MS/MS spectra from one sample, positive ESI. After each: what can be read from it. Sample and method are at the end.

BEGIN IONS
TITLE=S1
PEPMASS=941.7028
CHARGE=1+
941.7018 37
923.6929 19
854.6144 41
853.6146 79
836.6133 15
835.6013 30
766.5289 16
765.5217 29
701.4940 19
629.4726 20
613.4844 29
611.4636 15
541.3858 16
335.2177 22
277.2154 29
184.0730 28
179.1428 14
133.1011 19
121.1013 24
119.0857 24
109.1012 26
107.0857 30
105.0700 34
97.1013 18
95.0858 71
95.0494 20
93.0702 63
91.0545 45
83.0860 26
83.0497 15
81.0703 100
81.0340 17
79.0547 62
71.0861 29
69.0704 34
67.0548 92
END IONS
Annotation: Ion formula probably C55H98NaO10+. This spectrum alone may not be enough to confirm it. Confidence 0.51. RT = 4.8 min.
Assigned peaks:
  941.7018 = precursor
  923.6929 = C55H96NaO9+
  853.6146 = C50H86NaO9+
  613.4844 = C39H65O5+
  611.4636 = C37H64NaO5+
  541.3858 = C32H54NaO5+
  277.2154 = C16H30NaO2+
  184.0730 = C9H12O4+•
  179.1428 = C12H19O+
  133.1011 = C10H13+
  119.0857 = C9H11+
  109.1012 = C8H13+
  107.0857 = C8H11+
  105.0700 = C8H9+
  97.1013 = C7H13+
  95.0858 = C7H11+
  95.0494 = C6H7O+
  93.0702 = C7H9+
  91.0545 = C7H7+
  83.0860 = C6H11+
  83.0497 = C5H7O+
  81.0703 = C6H9+
  81.0340 = C5H5O+
  79.0547 = C6H7+
  71.0861 = C5H11+
  69.0704 = C5H9+
  67.0548 = C5H7+

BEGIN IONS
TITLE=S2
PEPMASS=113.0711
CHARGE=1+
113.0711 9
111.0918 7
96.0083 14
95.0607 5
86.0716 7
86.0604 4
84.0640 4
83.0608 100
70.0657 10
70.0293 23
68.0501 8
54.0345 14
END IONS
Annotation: Ion C5H9N2O+, likely [M+H]+ of C5H8N2O; structure open. Confidence 0.88. RT = 4.8 min.
Assigned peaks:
  113.0711 = precursor
  95.0607 = C5H7N2+
  86.0604 = C4H8NO+
  83.0608 = C4H7N2+
  70.0657 = C4H8N+
  70.0293 = C3H4NO+
  68.0501 = C4H6N+
  54.0345 = C3H4N+

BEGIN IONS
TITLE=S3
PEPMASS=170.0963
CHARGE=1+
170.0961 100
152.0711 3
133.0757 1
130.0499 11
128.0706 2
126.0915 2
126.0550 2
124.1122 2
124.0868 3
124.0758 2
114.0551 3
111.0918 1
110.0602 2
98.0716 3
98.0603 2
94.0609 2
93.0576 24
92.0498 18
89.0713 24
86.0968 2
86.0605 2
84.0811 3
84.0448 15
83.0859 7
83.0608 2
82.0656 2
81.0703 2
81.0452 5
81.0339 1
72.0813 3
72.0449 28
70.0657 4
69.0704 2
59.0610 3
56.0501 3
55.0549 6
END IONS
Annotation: Ion formula C12H12N+; adduct and structure open. RT = 4.8 min

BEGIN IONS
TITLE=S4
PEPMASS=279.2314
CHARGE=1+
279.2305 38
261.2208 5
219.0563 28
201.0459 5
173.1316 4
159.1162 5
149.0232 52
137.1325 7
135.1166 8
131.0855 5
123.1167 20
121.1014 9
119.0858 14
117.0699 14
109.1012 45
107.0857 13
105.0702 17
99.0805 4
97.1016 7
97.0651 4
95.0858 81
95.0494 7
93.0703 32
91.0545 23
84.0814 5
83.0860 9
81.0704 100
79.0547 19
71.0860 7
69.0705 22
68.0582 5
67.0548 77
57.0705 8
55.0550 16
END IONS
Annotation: A weak lead: FA 18:2;O, C18H32O3, [M+H-H2O]+. Confidence 0.54. RT = 4.8 min.
Assigned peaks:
  279.2305 = precursor
  261.2208 = C18H29O+
  137.1325 = C10H17+
  135.1166 = C10H15+
  131.0855 = C10H11+
  123.1167 = C9H15+
  119.0858 = C9H11+
  117.0699 = C9H9+
  109.1012 = C8H13+
  107.0857 = C8H11+
  105.0702 = C8H9+
  99.0805 = C6H11O+
  97.1016 = C7H13+
  97.0651 = C6H9O+
  95.0858 = C7H11+
  95.0494 = C6H7O+
  93.0703 = C7H9+
  91.0545 = C7H7+
  83.0860 = C6H11+
  81.0704 = C6H9+
  79.0547 = C6H7+
  71.0860 = C5H11+
  69.0705 = C5H9+
  67.0548 = C5H7+
  57.0705 = C4H9+
  55.0550 = C4H7+

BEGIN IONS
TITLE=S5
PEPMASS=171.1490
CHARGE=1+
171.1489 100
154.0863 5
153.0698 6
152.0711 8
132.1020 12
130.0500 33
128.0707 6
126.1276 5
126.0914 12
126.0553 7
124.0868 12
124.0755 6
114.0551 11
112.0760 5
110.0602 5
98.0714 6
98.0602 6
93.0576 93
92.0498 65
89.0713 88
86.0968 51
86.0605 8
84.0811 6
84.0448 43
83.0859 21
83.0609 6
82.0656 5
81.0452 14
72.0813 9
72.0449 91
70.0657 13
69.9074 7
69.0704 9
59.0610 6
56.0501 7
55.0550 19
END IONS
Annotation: Ion C9H19N2O+, likely [M+H]+ of C9H18N2O; structure open. Confidence 0.87. RT = 4.9 min.
Possible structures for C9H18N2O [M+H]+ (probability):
  3-Cyclohexyl-1,1-dimethylurea, CN(C)C(=O)NC1CCCCC1: 35%
  not listed: 65%
Assigned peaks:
  171.1489 = precursor
  126.1276 = C8H16N+
  126.0914 = C7H12NO+
  112.0760 = C6H10NO+
  98.0602 = C5H8NO+
  93.0576 = C6H7N+•
  92.0498 = C6H6N+
  89.0713 = C3H9N2O+
  86.0968 = C5H12N+
  86.0605 = C4H8NO+
  84.0811 = C5H10N+
  84.0448 = C4H6NO+
  83.0859 = C6H11+
  83.0609 = C4H7N2+
  82.0656 = C5H8N+
  81.0452 = C4H5N2+
  72.0813 = C4H10N+
  72.0449 = C3H6NO+
  70.0657 = C4H8N+
  69.0704 = C5H9+
  59.0610 = C2H7N2+
  56.0501 = C3H6N+
  55.0550 = C4H7+

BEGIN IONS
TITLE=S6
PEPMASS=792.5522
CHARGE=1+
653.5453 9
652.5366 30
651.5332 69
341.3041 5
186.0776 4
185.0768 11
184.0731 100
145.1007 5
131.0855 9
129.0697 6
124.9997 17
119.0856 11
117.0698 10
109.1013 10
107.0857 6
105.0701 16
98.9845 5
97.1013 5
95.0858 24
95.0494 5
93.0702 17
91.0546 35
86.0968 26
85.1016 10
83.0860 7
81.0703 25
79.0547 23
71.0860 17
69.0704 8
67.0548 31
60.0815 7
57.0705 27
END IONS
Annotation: Ion formula probably C45H79NO8P+. Likely class: Glycerophospholipids. Confidence 0.85. RT = 4.9 min.
Assigned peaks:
  184.0731 = C5H15NO4P+
  145.1007 = C11H13+
  131.0855 = C10H11+
  129.0697 = C10H9+
  124.9997 = C2H6O4P+
  119.0856 = C9H11+
  117.0698 = C9H9+
  109.1013 = C8H13+
  107.0857 = C8H11+
  105.0701 = C8H9+
  98.9845 = H4O4P+
  97.1013 = C7H13+
  95.0858 = C7H11+
  95.0494 = C6H7O+
  93.0702 = C7H9+
  91.0546 = C7H7+
  86.0968 = C5H12N+
  85.1016 = C6H13+
  83.0860 = C6H11+
  81.0703 = C6H9+
  79.0547 = C6H7+
  71.0860 = C5H11+
  69.0704 = C5H9+
  67.0548 = C5H7+
  60.0815 = C3H10N+
  57.0705 = C4H9+

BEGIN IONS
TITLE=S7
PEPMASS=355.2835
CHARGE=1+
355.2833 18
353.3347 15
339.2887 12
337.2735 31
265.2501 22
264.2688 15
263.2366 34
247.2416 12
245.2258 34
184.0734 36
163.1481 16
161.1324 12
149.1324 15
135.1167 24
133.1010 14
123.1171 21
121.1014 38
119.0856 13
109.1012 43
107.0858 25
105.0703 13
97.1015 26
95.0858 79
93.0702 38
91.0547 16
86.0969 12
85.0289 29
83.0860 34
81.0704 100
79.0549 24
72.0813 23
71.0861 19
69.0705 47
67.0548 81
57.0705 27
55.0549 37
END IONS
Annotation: Mass differences fit H2O to 337.2735. Fragments with one fitting formula: 163.1481 C12H19+, 149.1324 C11H17+, 135.1167 C10H15+, 133.1010 C10H13+, 123.1171 C9H15+, 119.0856 C9H11+, 109.1012 C8H13+, 107.0858 C8H11+, 105.0703 C8H9+, 97.1015 C7H13+, 95.0858 C7H11+, 93.0702 C7H9+, 91.0547 C7H7+, 86.0969 C5H12N+, 85.0289 C4H5O2+, 83.0860 C6H11+, 81.0704 C6H9+, 79.0549 C6H7+, 72.0813 C4H10N+, 71.0861 C5H11+, 69.0705 C5H9+, 67.0548 C5H7+, 57.0705 C4H9+, 55.0549 C4H7+. RT = 4.9 min

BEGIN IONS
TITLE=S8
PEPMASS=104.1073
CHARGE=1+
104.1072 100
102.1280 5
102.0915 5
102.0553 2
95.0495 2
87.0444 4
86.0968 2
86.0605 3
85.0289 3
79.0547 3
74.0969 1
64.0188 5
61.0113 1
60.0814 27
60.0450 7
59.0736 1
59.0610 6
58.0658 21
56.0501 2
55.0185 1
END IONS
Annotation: Ion formula probably C5H14NO+. Confidence 0.83. RT = 4.9 min.
Assigned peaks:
  104.1072 = precursor
  86.0968 = C5H12N+
  74.0969 = C4H12N+
  60.0814 = C3H10N+
  60.0450 = C2H6NO+
  58.0658 = C3H8N+
  56.0501 = C3H6N+

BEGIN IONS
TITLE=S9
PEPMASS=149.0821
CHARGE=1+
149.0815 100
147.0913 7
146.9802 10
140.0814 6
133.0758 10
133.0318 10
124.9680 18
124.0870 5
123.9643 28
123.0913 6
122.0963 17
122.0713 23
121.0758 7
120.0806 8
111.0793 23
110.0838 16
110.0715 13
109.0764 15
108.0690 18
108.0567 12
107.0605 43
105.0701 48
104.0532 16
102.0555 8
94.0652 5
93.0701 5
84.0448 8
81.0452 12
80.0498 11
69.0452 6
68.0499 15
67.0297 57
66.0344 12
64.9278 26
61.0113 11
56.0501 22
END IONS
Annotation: Ion C7H9N4+, likely [M+H]+ of C7H8N4; structure open. RT = 4.9 min

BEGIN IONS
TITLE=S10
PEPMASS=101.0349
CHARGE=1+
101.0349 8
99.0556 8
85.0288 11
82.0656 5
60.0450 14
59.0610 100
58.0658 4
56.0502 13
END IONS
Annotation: Ion C3H5N2O2+, likely [M+H]+ of C3H4N2O2; structure open. Some main peaks are unassigned, so the spectrum may be mixed. RT = 4.9 min

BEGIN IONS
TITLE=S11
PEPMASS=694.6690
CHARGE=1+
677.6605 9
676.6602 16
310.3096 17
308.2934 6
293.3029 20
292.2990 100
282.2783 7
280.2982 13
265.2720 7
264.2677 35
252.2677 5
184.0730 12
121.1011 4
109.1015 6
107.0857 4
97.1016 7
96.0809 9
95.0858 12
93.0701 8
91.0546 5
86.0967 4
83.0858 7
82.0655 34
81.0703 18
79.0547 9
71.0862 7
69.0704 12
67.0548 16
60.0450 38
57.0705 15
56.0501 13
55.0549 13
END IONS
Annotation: Ion formula C44H88NO4+; adduct and structure open. RT = 4.9 min

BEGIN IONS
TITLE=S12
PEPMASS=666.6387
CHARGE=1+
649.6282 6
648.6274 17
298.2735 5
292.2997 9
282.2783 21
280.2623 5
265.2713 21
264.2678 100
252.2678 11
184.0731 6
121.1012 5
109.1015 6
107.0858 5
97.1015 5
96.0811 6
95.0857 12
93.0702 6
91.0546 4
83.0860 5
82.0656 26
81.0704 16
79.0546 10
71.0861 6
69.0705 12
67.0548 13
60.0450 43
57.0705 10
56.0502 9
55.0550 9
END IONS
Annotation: Ion formula C42H84NO4+; adduct and structure open. RT = 5.0 min

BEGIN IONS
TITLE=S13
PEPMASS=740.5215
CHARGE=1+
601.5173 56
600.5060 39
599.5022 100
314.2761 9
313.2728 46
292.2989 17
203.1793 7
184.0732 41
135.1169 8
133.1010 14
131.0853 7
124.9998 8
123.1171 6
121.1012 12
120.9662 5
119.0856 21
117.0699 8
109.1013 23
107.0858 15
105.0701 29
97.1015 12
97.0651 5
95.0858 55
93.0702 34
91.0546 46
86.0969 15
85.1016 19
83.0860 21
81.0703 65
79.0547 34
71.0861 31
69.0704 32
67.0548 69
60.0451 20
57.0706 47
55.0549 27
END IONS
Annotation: Ion formula probably C41H75NO8P+. Likely class: Glycerophospholipids. Confidence 0.89. RT = 5.1 min.
Assigned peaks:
  599.5022 = C39H67O4+
  203.1793 = C15H23+
  184.0732 = C5H15NO4P+
  135.1169 = C10H15+
  133.1010 = C10H13+
  131.0853 = C10H11+
  124.9998 = C2H6O4P+
  123.1171 = C9H15+
  119.0856 = C9H11+
  117.0699 = C9H9+
  109.1013 = C8H13+
  107.0858 = C8H11+
  105.0701 = C8H9+
  97.1015 = C7H13+
  97.0651 = C6H9O+
  95.0858 = C7H11+
  93.0702 = C7H9+
  91.0546 = C7H7+
  86.0969 = C5H12N+
  85.1016 = C6H13+
  83.0860 = C6H11+
  81.0703 = C6H9+
  79.0547 = C6H7+
  71.0861 = C5H11+
  69.0704 = C5H9+
  67.0548 = C5H7+
  60.0451 = C2H6NO+
  57.0706 = C4H9+
  55.0549 = C4H7+

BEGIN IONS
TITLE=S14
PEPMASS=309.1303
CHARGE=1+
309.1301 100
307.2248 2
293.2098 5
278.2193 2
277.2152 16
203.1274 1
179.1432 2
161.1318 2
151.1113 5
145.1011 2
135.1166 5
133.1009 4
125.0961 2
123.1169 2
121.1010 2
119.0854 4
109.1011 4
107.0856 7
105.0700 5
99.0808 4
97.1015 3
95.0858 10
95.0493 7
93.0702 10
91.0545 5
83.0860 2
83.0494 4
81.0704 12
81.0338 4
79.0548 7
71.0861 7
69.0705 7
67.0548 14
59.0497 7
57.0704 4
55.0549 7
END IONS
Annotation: Ion C14H22NaO6+, likely [M+Na]+ of C14H22O6; structure open. This scan alone may not settle the call. Confidence 0.70. RT = 5.1 min.
Assigned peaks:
  309.1301 = precursor
  203.1274 = C10H19O4+
  179.1432 = C12H19O+
  151.1113 = C10H15O+
  145.1011 = C11H13+
  135.1166 = C10H15+
  133.1009 = C10H13+
  125.0961 = C8H13O+
  123.1169 = C9H15+
  119.0854 = C9H11+
  109.1011 = C8H13+
  107.0856 = C8H11+
  105.0700 = C8H9+
  99.0808 = C6H11O+
  97.1015 = C7H13+
  95.0858 = C7H11+
  95.0493 = C6H7O+
  93.0702 = C7H9+
  91.0545 = C7H7+
  83.0860 = C6H11+
  83.0494 = C5H7O+
  81.0704 = C6H9+
  81.0338 = C5H5O+
  79.0548 = C6H7+
  71.0861 = C5H11+
  69.0705 = C5H9+
  67.0548 = C5H7+
  59.0497 = C3H7O+
  57.0704 = C4H9+
  55.0549 = C4H7+

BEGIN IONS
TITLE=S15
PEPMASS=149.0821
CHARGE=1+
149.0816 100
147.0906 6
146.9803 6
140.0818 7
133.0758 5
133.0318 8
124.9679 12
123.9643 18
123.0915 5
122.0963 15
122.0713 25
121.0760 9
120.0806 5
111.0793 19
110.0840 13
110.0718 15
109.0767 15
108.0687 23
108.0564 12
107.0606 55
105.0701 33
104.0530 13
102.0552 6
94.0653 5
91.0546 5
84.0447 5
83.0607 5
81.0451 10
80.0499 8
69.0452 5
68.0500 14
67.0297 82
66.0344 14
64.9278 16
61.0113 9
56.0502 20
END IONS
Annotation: Ion C7H9N4+, likely [M+H]+ of C7H8N4; structure open. Confidence 0.83. RT = 5.1 min.
Possible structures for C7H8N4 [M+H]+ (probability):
  (4,6-Dimethylpyrimidin-2-yl)cyanamide, Cc1cc(C)nc(NC#N)n1: 12%
  5,7-dimethyl-[1,2,4]triazolo[1,5-a]pyrimidine, Cc1cc(C)n2ncnc2n1: 5%
  (2,6-dimethylpyrimidin-4-yl)cyanamide, Cc1cc(NC#N)nc(C)n1: 4%
  not listed: 79%
Assigned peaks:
  149.0816 = precursor
  122.0713 = C6H8N3+
  110.0718 = C5H8N3+
  109.0767 = C6H9N2+
  108.0687 = C6H8N2+•
  108.0564 = C5H6N3+
  107.0606 = C6H7N2+
  94.0653 = C6H8N+
  83.0607 = C4H7N2+
  81.0451 = C4H5N2+
  80.0499 = C5H6N+
  69.0452 = C3H5N2+
  68.0500 = C4H6N+
  67.0297 = C3H3N2+
  66.0344 = C4H4N+
  56.0502 = C3H6N+

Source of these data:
Species: Mus musculus
Instrument: Q Exactive Plus
Preparation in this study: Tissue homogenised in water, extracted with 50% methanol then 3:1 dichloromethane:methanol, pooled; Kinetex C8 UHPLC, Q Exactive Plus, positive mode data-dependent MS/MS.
Sample metadata: strain: C3H/HeJ; treatment: infected, benznidazole; time: 17 days after infection; health: acute Chagas disease; method: C8 column, positive mode, Q Exactive Plus; material: oesophagus
Title: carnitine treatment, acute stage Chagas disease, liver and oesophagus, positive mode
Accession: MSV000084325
